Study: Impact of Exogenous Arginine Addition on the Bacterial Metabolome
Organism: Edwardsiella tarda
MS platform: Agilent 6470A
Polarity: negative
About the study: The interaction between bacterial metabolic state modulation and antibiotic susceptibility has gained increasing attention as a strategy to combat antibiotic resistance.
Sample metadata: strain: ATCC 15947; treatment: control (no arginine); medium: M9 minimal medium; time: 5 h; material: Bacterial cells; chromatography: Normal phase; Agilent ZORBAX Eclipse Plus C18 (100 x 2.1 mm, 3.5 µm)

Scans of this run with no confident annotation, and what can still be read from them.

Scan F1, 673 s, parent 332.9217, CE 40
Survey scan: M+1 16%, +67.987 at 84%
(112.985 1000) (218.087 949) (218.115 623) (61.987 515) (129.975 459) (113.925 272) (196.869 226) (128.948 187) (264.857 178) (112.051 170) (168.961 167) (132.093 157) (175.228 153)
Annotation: Reads as inorganic or metal-containing ion. Estimated probability 0.65.

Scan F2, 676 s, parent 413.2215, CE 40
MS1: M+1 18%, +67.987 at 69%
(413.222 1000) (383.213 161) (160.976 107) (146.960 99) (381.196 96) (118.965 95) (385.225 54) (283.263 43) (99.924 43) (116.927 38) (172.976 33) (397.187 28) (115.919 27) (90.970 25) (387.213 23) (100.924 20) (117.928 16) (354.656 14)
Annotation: Mass differences fit CO to 385.225, CH4O to 381.196.

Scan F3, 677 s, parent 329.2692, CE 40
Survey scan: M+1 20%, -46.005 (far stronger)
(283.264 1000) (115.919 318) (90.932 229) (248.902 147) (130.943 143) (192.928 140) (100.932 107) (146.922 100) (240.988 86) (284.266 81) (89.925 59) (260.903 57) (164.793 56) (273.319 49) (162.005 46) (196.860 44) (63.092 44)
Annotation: Composition C19H37O4-; not identified further.

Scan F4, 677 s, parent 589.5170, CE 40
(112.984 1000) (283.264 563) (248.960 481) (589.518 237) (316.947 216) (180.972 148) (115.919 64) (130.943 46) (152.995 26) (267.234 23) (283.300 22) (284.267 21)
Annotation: Reads as inorganic or metal-containing ion. Estimated probability 0.80. The spectrum may be mixed.

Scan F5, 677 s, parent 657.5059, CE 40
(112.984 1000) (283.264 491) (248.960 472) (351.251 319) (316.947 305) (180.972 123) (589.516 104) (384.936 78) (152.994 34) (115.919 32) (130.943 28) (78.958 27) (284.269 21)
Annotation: Reads as inorganic or metal-containing ion. Estimated probability 0.80. The spectrum may be mixed.

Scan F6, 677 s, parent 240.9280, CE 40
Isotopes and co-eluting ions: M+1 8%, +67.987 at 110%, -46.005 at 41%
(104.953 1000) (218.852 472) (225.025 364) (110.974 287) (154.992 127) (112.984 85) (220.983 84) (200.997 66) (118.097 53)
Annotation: Reads as inorganic or metal-containing ion. Estimated probability 0.80.

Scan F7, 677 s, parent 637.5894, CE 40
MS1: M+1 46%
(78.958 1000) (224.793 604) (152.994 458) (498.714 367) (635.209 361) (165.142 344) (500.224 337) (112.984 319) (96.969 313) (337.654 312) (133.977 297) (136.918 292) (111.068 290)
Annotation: Reads as inorganic or metal-containing ion. Estimated probability 0.65.

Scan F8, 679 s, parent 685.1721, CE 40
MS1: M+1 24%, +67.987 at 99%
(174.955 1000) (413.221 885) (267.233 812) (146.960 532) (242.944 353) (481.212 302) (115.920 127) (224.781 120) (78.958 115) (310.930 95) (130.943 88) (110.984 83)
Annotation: Formula candidates: C21H38N2O21P- (score 0.08, explains 85%).

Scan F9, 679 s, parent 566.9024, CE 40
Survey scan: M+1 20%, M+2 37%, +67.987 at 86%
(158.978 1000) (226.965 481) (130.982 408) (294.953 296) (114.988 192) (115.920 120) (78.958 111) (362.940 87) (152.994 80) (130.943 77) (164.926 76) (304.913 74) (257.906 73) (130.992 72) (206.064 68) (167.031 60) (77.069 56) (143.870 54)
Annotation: Reads as inorganic or metal-containing ion. Estimated probability 0.80.

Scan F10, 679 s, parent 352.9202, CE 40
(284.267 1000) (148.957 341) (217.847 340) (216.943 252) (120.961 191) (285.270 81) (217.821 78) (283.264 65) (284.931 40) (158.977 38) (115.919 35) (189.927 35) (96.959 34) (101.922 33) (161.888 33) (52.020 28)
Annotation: Reads as inorganic or metal-containing ion. A better scan would help confirm this. Estimated probability 0.78. The spectrum may be mixed.

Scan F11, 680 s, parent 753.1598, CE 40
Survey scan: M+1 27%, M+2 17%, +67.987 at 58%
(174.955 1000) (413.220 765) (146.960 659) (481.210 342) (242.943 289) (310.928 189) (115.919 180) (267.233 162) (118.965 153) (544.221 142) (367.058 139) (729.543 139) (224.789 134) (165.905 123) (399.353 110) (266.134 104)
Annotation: Formula candidates: C24H38N2O23P- (score 0.13, explains 77%).

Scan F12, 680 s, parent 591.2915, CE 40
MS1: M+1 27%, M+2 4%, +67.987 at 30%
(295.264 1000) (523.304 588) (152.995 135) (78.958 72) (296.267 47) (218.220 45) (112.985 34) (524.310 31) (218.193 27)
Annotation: Tentatively the lipid LPG 19:1 (C25H49O9P, [M-H+HCOONa]-). This ion alone may not settle the call. Estimated probability 0.73.
Peaks: m/z 295.264 C19H35O2- | m/z 78.958 O3P-

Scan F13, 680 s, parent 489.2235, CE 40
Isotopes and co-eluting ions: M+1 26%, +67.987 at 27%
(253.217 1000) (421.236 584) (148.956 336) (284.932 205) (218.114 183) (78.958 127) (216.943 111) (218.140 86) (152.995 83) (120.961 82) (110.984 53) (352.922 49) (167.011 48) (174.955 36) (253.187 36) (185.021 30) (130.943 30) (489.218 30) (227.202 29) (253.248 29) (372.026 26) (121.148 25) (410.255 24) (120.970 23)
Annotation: Likely formula C20H39O7P ([M-H+HCOONa]-, ion C21H39NaO9P-). Likely class: Glycerophospholipids. This ion alone may not settle the call. Estimated probability 0.80.
Peaks: m/z 489.218 precursor | m/z 421.236 C20H38O7P- (loss of CHNaO2) | m/z 253.217 C16H29O2- | m/z 78.958 O3P-

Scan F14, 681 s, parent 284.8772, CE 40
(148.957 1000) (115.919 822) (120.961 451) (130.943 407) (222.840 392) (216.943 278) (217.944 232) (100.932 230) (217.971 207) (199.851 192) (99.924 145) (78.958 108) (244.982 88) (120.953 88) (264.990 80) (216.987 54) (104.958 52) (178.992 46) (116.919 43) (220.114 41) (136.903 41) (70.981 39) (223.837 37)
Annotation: Reads as inorganic or metal-containing ion. Estimated probability 0.80. The spectrum may be mixed.

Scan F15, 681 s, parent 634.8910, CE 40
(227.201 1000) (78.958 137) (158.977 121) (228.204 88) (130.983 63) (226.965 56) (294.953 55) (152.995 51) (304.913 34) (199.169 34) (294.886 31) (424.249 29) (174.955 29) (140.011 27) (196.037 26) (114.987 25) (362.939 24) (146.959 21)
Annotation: Reads as inorganic or metal-containing ion. A better scan would help confirm this. Estimated probability 0.78. The spectrum may be mixed.

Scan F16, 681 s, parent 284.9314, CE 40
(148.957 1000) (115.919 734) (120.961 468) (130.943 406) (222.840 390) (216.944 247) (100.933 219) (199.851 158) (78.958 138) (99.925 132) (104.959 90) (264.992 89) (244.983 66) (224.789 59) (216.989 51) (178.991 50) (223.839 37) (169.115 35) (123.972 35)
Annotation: Reads as inorganic or metal-containing ion. Estimated probability 0.80. The spectrum may be mixed.

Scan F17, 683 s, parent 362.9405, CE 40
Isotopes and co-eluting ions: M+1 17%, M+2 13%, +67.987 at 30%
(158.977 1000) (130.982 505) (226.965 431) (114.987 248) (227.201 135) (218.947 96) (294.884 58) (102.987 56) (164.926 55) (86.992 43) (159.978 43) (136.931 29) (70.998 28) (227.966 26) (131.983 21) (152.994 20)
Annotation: Reads as inorganic or metal-containing ion. Estimated probability 0.80.

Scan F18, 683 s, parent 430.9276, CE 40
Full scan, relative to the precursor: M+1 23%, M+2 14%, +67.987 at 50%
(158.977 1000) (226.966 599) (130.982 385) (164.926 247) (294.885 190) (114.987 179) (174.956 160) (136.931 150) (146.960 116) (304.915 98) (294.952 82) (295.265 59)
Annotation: Reads as inorganic or metal-containing ion. Estimated probability 0.80.

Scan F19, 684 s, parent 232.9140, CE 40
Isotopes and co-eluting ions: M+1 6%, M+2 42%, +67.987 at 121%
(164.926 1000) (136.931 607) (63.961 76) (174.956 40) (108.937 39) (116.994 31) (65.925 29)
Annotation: Reads as inorganic or metal-containing ion. Estimated probability 0.80.
